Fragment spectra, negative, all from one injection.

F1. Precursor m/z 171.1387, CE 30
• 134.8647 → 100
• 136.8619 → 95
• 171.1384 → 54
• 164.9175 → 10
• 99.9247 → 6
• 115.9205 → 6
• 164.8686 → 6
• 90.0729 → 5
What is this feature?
Reads as inorganic or metal-containing ion. Estimated probability 0.80. The spectrum may be mixed. tR 9.4 min.

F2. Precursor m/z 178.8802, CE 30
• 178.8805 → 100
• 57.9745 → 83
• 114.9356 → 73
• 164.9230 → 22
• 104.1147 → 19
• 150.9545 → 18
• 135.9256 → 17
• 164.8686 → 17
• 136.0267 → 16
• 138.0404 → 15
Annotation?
Reads as inorganic or metal-containing ion. Estimated probability 0.80. tR 9.4 min.

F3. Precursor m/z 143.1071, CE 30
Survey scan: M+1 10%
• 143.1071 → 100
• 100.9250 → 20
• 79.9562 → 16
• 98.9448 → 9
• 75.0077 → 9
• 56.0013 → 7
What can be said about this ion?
Reads as inorganic or metal-containing ion. A better scan would help confirm this. Estimated probability 0.78. tR 9.4 min.

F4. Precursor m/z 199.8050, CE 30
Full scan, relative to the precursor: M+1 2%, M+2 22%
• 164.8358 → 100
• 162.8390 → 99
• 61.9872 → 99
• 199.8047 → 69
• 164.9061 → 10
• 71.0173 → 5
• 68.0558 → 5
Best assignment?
Reads as inorganic or metal-containing ion. A better scan would help confirm this. Estimated probability 0.78. tR 9.4 min.

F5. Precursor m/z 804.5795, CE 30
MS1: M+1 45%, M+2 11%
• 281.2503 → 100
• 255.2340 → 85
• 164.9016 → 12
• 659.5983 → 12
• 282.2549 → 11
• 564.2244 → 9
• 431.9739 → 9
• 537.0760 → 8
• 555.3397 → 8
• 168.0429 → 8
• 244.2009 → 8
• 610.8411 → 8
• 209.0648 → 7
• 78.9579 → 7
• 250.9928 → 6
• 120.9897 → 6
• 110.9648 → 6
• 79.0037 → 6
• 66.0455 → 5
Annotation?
The ion is C43H83NO10P-. A better scan would help confirm this. tR 9.4 min.

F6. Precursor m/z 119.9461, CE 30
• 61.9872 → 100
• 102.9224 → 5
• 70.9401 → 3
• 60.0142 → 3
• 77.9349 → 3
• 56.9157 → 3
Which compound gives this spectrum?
Reads as inorganic or metal-containing ion. Estimated probability 0.65. tR 9.4 min.

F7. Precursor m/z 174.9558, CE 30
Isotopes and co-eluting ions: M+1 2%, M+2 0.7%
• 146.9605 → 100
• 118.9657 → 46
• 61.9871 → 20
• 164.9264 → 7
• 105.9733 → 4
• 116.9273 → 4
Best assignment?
Reads as inorganic or metal-containing ion. Estimated probability 0.80. tR 9.4 min.

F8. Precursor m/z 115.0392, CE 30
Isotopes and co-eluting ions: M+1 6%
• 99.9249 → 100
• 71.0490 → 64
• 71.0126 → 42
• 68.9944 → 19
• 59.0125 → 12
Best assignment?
The ion is C5H7O3-. tR 9.4 min.

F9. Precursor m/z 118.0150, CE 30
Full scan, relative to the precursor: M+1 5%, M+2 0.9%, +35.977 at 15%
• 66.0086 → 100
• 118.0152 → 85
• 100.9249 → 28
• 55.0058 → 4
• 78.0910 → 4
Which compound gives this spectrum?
Ion formula probably C3H4NO4-. tR 9.4 min.

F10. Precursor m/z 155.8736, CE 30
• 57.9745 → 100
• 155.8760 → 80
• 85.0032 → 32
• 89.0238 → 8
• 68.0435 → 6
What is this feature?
Reads as inorganic or metal-containing ion. Estimated probability 0.80. tR 9.5 min.

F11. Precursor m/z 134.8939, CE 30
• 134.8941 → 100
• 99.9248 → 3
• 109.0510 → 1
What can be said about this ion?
Reads as inorganic or metal-containing ion. A better scan would help confirm this. Estimated probability 0.77. tR 9.5 min.

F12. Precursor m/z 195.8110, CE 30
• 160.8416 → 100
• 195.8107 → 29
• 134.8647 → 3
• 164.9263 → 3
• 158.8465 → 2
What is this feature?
Reads as inorganic or metal-containing ion. A better scan would help confirm this. Estimated probability 0.78. tR 9.5 min.

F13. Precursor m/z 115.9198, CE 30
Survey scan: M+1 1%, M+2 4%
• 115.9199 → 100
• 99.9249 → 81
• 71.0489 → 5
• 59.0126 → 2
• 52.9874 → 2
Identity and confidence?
Reads as inorganic or metal-containing ion. A better scan would help confirm this. Estimated probability 0.73. tR 9.5 min.

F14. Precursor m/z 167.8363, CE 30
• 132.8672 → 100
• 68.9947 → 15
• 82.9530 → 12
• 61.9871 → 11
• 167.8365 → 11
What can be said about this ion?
Reads as inorganic or metal-containing ion. Estimated probability 0.80. tR 9.5 min.

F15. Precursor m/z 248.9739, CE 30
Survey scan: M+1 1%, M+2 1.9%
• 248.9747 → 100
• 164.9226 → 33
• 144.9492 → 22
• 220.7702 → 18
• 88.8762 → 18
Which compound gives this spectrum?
Reads as inorganic or metal-containing ion. Estimated probability 0.65. tR 9.5 min.

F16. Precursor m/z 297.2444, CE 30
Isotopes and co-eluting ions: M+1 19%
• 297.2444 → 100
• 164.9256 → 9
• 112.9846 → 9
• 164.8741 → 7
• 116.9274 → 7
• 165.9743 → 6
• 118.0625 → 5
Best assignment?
Ion formula probably C18H33O3-. tR 9.5 min.

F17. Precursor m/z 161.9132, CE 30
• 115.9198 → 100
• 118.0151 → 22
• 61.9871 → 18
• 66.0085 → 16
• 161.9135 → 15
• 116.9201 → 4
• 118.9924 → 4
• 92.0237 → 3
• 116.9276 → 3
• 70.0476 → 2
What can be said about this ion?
Reads as inorganic or metal-containing ion. Estimated probability 0.80. tR 9.5 min.

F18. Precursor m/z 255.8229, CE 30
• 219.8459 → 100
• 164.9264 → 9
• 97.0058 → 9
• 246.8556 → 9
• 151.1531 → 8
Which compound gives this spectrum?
Reads as inorganic or metal-containing ion. Estimated probability 0.65. tR 9.5 min.

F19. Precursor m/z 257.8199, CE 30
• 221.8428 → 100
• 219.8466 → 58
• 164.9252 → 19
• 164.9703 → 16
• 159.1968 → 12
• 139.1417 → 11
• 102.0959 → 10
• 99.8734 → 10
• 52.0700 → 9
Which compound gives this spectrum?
Reads as inorganic or metal-containing ion. A better scan would help confirm this. Estimated probability 0.78. tR 9.5 min.

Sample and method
Organism or sample type: Homo sapiens
MS platform: Thermo Q Exactive Orbitrap
Sample metadata: material: cultured cells; treatment: normoxia (control); time: 24 h; strain: T24 bladder cancer cell line; method: negative mode, reversed phase; sample source: T24 cells
Study: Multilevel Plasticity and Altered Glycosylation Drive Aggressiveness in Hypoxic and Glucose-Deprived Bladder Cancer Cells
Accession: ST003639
